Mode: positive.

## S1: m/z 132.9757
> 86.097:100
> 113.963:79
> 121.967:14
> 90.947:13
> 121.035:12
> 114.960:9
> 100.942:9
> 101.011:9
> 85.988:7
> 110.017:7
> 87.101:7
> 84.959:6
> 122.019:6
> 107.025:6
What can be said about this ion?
Likely inorganic or metal-containing ion. A better scan would help confirm this. Estimated probability 0.64. Elutes at 14.9 min.

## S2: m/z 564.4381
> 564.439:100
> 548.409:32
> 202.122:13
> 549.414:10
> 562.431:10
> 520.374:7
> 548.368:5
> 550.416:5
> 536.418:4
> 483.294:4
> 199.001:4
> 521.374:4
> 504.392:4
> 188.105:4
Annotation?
Ranked ion formulas (unconfirmed): C30H63NO6P+, score 0.10. Elutes at 13.2 min.

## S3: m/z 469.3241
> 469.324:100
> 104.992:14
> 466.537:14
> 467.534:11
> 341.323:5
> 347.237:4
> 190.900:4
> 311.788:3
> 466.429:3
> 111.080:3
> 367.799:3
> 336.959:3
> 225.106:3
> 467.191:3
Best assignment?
Not annotated. Elutes at 12.6 min.

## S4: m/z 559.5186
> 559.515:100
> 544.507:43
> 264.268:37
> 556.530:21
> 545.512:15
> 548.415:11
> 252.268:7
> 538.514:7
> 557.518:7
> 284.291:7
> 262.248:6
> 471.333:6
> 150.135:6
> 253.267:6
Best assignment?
Best ion formula, uncertain: C34H68N2NaO2+. This ion alone may not settle the call. Elutes at 13.4 min.

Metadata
Sample origin: Mus musculus
Instrument: maXis
Antibiotics: none
Material: feces
Time: 2 months
Method: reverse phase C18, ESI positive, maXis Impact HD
Strain: C57Bl/6
Treatment: normal chow diet
Extract: ethanol-water (9:1)
Study: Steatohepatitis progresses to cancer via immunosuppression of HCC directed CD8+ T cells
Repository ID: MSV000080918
